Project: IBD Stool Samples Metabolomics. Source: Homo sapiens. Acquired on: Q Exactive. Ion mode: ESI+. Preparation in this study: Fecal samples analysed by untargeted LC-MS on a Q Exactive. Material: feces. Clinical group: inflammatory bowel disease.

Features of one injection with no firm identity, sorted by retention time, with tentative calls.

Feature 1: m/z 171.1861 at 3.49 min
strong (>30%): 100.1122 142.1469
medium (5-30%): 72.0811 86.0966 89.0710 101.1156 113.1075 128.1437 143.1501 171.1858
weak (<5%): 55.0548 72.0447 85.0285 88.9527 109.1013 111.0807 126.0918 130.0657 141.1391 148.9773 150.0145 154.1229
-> Ion C10H23N2+, likely [M+H]+ of C10H22N2; structure open.
Ranked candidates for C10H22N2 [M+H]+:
  N,N,N',N'-tetraethylethene-1,2-diamine, CCN(C=CN(CC)CC)CC: 0.17
  none of these: 0.83
Assigned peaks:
  m/z 72.0811 C4H10N+ (loss of C6H13N)
  m/z 86.0966 C5H12N+ (loss of C5H11N)
  m/z 100.1122 C6H14N+ (loss of C4H9N)
  m/z 113.1075 C6H13N2+ (loss of C4H10)
  m/z 128.1437 C8H18N+ (loss of C2H5N)
  m/z 171.1858 C10H23N2+ (precursor)

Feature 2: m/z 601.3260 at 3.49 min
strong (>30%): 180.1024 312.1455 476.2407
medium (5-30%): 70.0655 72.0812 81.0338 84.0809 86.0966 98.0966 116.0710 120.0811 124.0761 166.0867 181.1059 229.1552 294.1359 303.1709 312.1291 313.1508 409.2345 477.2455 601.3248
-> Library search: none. Formula: undetermined. Small ions: 124.0761 C7H10NO+, 120.0811 C8H10N+, 116.0710 C5H10NO2+, 98.0966 C6H12N+, 86.0966 C5H12N+, 84.0809 C5H10N+, 81.0338 C5H5O+, 72.0812 C4H10N+, 70.0655 C4H8N+. Possible markers: 86.0966 (leucine or isoleucine immonium), 70.0655 (proline immonium).

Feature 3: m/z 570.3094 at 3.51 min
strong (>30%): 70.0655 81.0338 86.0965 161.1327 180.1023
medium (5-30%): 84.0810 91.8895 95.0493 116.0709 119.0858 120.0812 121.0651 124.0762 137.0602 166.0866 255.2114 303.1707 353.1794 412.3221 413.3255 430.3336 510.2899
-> Ion C29H48NO8S+, likely [M+H]+ of C29H47NO8S; structure open. A better scan would help confirm this.
Assigned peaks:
  m/z 70.0655 C4H8N+
  m/z 81.0338 C5H5O+
  m/z 84.0810 C5H10N+
  m/z 86.0965 C5H12N+
  m/z 95.0493 C6H7O+
  m/z 116.0709 C5H10NO2+
  m/z 119.0858 C9H11+
  m/z 120.0812 C8H10N+
  m/z 121.0651 C8H9O+
  m/z 124.0762 C7H10NO+
  m/z 137.0602 C8H9O2+
  m/z 161.1327 C12H17+
  m/z 166.0866 C9H12NO2+
  m/z 180.1023 C10H14NO2+
  m/z 255.2114 C19H27+
  m/z 353.1794 C19H29O4S+
  m/z 412.3221 C27H42NO2+
  m/z 430.3336 C27H44NO3+
  m/z 510.2899 C27H44NO6S+ (loss of C2H4O2)

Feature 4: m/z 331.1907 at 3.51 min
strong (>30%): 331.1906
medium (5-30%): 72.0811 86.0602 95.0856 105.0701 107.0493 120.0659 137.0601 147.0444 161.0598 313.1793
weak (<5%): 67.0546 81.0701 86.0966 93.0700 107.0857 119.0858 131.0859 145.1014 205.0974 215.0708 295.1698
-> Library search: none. Formula: undetermined. Precursor loses 2 H2O to 295.1698. Small ions: 145.1014 C11H13+, 131.0859 C10H11+, 120.0659 C4H10NO3+, 119.0858 C9H11+, 107.0857 C8H11+, 107.0493 C7H7O+, 105.0701 C8H9+, 95.0856 C7H11+, 93.0700 C7H9+, 86.0966 C5H12N+, 86.0602 C4H8NO+, 81.0701 C6H9+, 72.0811 C4H10N+, 67.0546 C5H7+. Possible markers: 86.0966 (leucine or isoleucine immonium).

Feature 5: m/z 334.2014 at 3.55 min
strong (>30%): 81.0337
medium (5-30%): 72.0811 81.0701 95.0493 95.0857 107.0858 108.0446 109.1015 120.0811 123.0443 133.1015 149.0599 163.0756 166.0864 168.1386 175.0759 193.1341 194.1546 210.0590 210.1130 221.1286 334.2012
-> Ion C19H28NO4+, likely [M+H]+ of C19H27NO4; structure open.
Ranked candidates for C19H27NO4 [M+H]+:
  CCCCOC(=O)C1C2C=CC3(CN(C4CCCCC4)C(=O)C13)O2: 0.14
  none of these: 0.86
Assigned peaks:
  m/z 72.0811 C4H10N+
  m/z 81.0337 C5H5O+
  m/z 81.0701 C6H9+
  m/z 95.0493 C6H7O+
  m/z 95.0857 C7H11+
  m/z 107.0858 C8H11+
  m/z 108.0446 C6H6NO+
  m/z 109.1015 C8H13+
  m/z 120.0811 C8H10N+
  m/z 123.0443 C7H7O2+
  m/z 133.1015 C10H13+
  m/z 149.0599 C9H9O2+
  m/z 163.0756 C10H11O2+
  m/z 166.0864 C9H12NO2+
  m/z 168.1386 C10H18NO+
  m/z 175.0759 C11H11O2+
  m/z 194.1546 C12H20NO+
  m/z 210.1130 C11H16NO3+
  m/z 334.2012 C19H28NO4+ (precursor)

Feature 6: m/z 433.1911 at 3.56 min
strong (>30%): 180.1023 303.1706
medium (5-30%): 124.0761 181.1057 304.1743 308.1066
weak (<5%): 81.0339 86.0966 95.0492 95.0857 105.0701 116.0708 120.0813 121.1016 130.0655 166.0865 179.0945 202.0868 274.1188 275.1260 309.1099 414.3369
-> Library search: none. Formula candidates: C21H29N4O4S+ (97% of fragment height). Small ions: 124.0761 C7H10NO+.

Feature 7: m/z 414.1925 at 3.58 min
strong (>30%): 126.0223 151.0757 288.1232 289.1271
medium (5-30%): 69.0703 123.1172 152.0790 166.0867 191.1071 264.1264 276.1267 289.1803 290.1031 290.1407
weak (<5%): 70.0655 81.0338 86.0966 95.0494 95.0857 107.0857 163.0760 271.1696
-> Ion C20H32NO6S+, likely [M+H]+ of C20H31NO6S; structure open.

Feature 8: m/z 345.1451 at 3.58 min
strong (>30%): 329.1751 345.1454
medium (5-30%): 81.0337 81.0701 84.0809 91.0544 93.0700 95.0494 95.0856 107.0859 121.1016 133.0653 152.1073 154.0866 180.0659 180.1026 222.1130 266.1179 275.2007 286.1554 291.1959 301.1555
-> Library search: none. Formula: undetermined. Precursor loses CO2 to 301.1555. Small ions: 154.0866 C8H12NO2+, 152.1073 C9H14NO+, 121.1016 C9H13+, 107.0859 C8H11+, 95.0856 C7H11+, 95.0494 C6H7O+, 93.0700 C7H9+, 91.0544 C7H7+, 84.0809 C5H10N+, 81.0701 C6H9+, 81.0337 C5H5O+. Possible markers: 91.0544 (benzyl or tropylium), 84.0809 (lysine or pipecolate immonium).

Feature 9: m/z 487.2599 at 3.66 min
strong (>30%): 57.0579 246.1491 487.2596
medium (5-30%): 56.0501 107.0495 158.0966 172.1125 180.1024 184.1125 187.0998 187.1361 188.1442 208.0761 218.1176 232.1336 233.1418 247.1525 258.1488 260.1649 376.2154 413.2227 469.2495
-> Ion C30H35N2O4+, likely [M+H]+ of C30H34N2O4; structure open.
Assigned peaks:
  m/z 56.0501 C3H6N+
  m/z 107.0495 C7H7O+
  m/z 158.0966 C11H12N+
  m/z 172.1125 C12H14N+
  m/z 180.1024 C10H14NO2+
  m/z 184.1125 C13H14N+
  m/z 187.0998 C12H13NO+•
  m/z 187.1361 C13H17N+•
  m/z 188.1442 C13H18N+
  m/z 208.0761 C14H10NO+
  m/z 218.1176 C13H16NO2+
  m/z 232.1336 C14H18NO2+
  m/z 233.1418 C14H19NO2+•
  m/z 246.1491 C15H20NO2+
  m/z 258.1488 C16H20NO2+
  m/z 260.1649 C16H22NO2+
  m/z 376.2154 C24H28N2O2+•
  m/z 413.2227 C27H29N2O2+ (loss of C3H6O2)
  m/z 469.2495 C30H33N2O3+ (loss of H2O)
  m/z 487.2596 C30H35N2O4+ (precursor)

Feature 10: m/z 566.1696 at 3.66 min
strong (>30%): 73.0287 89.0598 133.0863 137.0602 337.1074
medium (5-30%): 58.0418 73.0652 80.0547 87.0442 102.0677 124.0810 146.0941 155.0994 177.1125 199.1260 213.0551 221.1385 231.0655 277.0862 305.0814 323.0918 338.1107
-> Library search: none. Formula: undetermined. Small ions: 133.0863 C6H13O3+, 89.0598 C4H9O2+, 87.0442 C4H7O2+, 73.0652 C4H9O+, 73.0287 C3H5O2+. Possible markers: 133.0863 (polyethylene glycol unit), 89.0598 (polyethylene glycol unit).

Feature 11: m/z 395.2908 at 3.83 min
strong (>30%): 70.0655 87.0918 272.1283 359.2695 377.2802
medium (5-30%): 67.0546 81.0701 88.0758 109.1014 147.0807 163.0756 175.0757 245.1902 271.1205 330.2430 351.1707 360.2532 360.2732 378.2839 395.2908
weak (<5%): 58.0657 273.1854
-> Ion C22H39N2O4+, likely [M+H]+ of C22H38N2O4; structure open.
Assigned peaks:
  m/z 58.0657 C3H8N+
  m/z 67.0546 C5H7+
  m/z 70.0655 C4H8N+
  m/z 81.0701 C6H9+
  m/z 87.0918 C4H11N2+
  m/z 88.0758 C4H10NO+
  m/z 109.1014 C8H13+
  m/z 147.0807 C10H11O+
  m/z 163.0756 C10H11O2+
  m/z 175.0757 C11H11O2+
  m/z 245.1902 C17H25O+
  m/z 330.2430 C21H32NO2+ (loss of CH7NO2)
  m/z 359.2695 C22H35N2O2+ (loss of 2 H2O)
  m/z 360.2532 C22H34NO3+ (loss of H2O + NH3)
  m/z 377.2802 C22H37N2O3+ (loss of H2O)
  m/z 395.2908 C22H39N2O4+ (precursor)

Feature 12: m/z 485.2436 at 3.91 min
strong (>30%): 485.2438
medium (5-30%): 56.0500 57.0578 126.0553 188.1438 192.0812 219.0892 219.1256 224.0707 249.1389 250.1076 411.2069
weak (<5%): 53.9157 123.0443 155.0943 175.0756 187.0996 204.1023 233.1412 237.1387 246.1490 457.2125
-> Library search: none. Formula candidates: C30H33N2O4+ (96% of fragment height). Precursor loses C2H4 to 457.2125. Small ions: 126.0553 C6H8NO2+, 123.0443 C7H7O2+, 56.0500 C3H6N+.

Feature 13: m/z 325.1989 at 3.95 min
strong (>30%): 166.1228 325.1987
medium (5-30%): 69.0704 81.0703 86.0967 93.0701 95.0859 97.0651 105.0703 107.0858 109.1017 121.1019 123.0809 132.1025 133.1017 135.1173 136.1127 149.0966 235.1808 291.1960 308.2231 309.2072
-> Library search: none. Formula: undetermined. Small ions: 166.1228 C10H16NO+, 136.1127 C9H14N+, 135.1173 C10H15+, 133.1017 C10H13+, 132.1025 C6H14NO2+, 123.0809 C8H11O+, 121.1019 C9H13+, 109.1017 C8H13+, 107.0858 C8H11+, 105.0703 C8H9+, 97.0651 C6H9O+, 95.0859 C7H11+, 93.0701 C7H9+, 86.0967 C5H12N+, 81.0703 C6H9+, 69.0704 C5H9+. Possible markers: 86.0967 (leucine or isoleucine immonium).

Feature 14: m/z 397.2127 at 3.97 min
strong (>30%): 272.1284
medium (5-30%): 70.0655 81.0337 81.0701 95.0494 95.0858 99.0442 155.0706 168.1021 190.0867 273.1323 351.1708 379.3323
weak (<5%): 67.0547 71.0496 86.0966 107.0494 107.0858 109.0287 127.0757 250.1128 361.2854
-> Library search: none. Formula candidates: C23H29N2O4+ (86% of fragment height). Top candidate: [M+H]+ of C23H28N2O4. Under C23H29N2O4+: fragment formulas: 351.1708 C21H23N2O3+, 272.1284 C16H18NO3+, 190.0867 C11H12NO2+, 168.1021 C9H14NO2+, 155.0706 C8H11O3+, 127.0757 C7H11O2+, 109.0287 C6H5O2+, 107.0858 C8H11+, 107.0494 C7H7O+, 99.0442 C5H7O2+, 95.0858 C7H11+, 95.0494 C6H7O+, 86.0966 C5H12N+, 81.0701 C6H9+, 81.0337 C5H5O+, 71.0496 C4H7O+, 70.0655 C4H8N+. Precursor loses C2H6O to 351.1708.

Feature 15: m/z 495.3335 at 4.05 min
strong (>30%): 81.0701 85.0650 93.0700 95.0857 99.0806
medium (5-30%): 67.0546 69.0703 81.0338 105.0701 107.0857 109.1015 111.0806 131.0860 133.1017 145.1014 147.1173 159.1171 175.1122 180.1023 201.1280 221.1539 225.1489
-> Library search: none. Formula: undetermined. Small ions: 159.1171 C12H15+, 147.1173 C11H15+, 145.1014 C11H13+, 133.1017 C10H13+, 131.0860 C10H11+, 111.0806 C7H11O+, 109.1015 C8H13+, 107.0857 C8H11+, 105.0701 C8H9+, 99.0806 C6H11O+, 95.0857 C7H11+, 93.0700 C7H9+, 85.0650 C5H9O+, 81.0701 C6H9+, 81.0338 C5H5O+, 69.0703 C5H9+, 67.0546 C5H7+.

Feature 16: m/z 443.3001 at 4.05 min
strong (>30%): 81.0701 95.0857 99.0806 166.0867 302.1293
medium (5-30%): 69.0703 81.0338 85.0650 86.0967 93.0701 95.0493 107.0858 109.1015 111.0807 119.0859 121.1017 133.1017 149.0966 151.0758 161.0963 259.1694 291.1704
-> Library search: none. Formula: undetermined. Small ions: 149.0966 C10H13O+, 133.1017 C10H13+, 121.1017 C9H13+, 119.0859 C9H11+, 111.0807 C7H11O+, 109.1015 C8H13+, 107.0858 C8H11+, 99.0806 C6H11O+, 95.0857 C7H11+, 95.0493 C6H7O+, 93.0701 C7H9+, 86.0967 C5H12N+, 85.0650 C5H9O+, 81.0701 C6H9+, 81.0338 C5H5O+, 69.0703 C5H9+. Possible markers: 86.0967 (leucine or isoleucine immonium).

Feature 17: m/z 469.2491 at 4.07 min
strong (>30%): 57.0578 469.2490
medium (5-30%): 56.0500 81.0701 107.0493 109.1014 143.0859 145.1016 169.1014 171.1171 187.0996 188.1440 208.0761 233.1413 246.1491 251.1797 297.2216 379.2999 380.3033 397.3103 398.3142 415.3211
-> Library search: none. Formula: undetermined. Small ions: 171.1171 C13H15+, 169.1014 C13H13+, 145.1016 C11H13+, 143.0859 C11H11+, 109.1014 C8H13+, 107.0493 C7H7O+, 81.0701 C6H9+, 56.0500 C3H6N+.

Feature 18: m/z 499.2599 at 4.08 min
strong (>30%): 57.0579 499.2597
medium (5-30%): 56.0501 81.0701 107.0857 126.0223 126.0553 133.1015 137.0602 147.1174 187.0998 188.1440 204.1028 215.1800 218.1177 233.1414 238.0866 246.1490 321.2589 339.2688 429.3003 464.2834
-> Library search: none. Formula: undetermined. Small ions: 147.1174 C11H15+, 133.1015 C10H13+, 126.0553 C6H8NO2+, 107.0857 C8H11+, 81.0701 C6H9+, 56.0501 C3H6N+.

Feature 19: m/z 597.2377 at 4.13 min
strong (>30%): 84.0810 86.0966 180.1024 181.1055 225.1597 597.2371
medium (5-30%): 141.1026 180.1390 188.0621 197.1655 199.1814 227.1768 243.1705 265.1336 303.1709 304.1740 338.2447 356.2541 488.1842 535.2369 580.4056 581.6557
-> [M+Na]+ of C33H35FN2O6, probably para-Hydroxyatorvastatin, CC(C)c1c(C(=O)Nc2ccc(O)cc2)c(-c2ccccc2)c(-c2ccc(F)cc2)n1CCC(O)CC(O)CC(=O)O. Another ion of the same compound would help confirm this.
Assigned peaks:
  m/z 84.0810 C5H10N+
  m/z 86.0966 C5H12N+
  m/z 141.1026 C7H13N2O+
  m/z 180.1024 C10H14NO2+
  m/z 197.1655 C11H21N2O+
  m/z 199.1814 C11H23N2O+
  m/z 225.1597 C12H21N2O2+
  m/z 243.1705 C12H23N2O3+
  m/z 535.2369 C32H33FN2NaO3+ (loss of CH2O3)
  m/z 597.2371 C33H35FN2NaO6+ (precursor)

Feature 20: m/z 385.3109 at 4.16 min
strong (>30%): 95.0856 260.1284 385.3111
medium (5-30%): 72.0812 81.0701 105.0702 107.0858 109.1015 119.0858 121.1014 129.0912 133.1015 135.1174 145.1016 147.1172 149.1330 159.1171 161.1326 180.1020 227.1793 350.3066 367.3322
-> The ion is C26H41O2+. Likely class: Steroids and steroid derivatives.
Assigned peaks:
  m/z 81.0701 C6H9+
  m/z 95.0856 C7H11+
  m/z 105.0702 C8H9+
  m/z 107.0858 C8H11+
  m/z 109.1015 C8H13+
  m/z 119.0858 C9H11+
  m/z 121.1014 C9H13+
  m/z 129.0912 C7H13O2+
  m/z 133.1015 C10H13+
  m/z 135.1174 C10H15+
  m/z 145.1016 C11H13+
  m/z 147.1172 C11H15+
  m/z 149.1330 C11H17+
  m/z 159.1171 C12H15+
  m/z 161.1326 C12H17+
  m/z 227.1793 C17H23+
  m/z 385.3111 C26H41O2+ (precursor)

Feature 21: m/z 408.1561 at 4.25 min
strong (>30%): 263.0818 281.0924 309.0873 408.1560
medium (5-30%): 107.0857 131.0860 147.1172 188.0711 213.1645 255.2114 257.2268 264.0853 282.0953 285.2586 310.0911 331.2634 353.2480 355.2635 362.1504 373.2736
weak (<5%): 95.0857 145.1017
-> Ion C22H22N3O5+, likely [M+H]+ of C22H21N3O5; structure open. A better scan would help confirm this.
Assigned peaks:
  m/z 95.0857 C7H11+
  m/z 107.0857 C8H11+
  m/z 131.0860 C10H11+
  m/z 145.1017 C11H13+
  m/z 147.1172 C11H15+
  m/z 188.0711 C11H10NO2+
  m/z 263.0818 C16H11N2O2+
  m/z 281.0924 C16H13N2O3+
  m/z 309.0873 C17H13N2O4+ (loss of C5H9NO)
  m/z 362.1504 C21H20N3O3+ (loss of CH2O2)
  m/z 408.1560 C22H22N3O5+ (precursor)

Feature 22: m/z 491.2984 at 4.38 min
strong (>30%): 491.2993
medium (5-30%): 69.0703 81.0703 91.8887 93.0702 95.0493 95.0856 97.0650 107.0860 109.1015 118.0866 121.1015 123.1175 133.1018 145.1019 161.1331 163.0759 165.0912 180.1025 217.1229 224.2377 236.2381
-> Ion C26H44NaO7+, likely [M+Na]+ of C26H44O7; structure open. A better scan would help confirm this.
Assigned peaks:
  m/z 69.0703 C5H9+
  m/z 81.0703 C6H9+
  m/z 93.0702 C7H9+
  m/z 95.0493 C6H7O+
  m/z 95.0856 C7H11+
  m/z 97.0650 C6H9O+
  m/z 107.0860 C8H11+
  m/z 109.1015 C8H13+
  m/z 121.1015 C9H13+
  m/z 123.1175 C9H15+
  m/z 133.1018 C10H13+
  m/z 145.1019 C11H13+
  m/z 161.1331 C12H17+
  m/z 163.0759 C10H11O2+
  m/z 165.0912 C10H13O2+
  m/z 217.1229 C14H17O2+
  m/z 491.2993 C26H44NaO7+ (precursor)
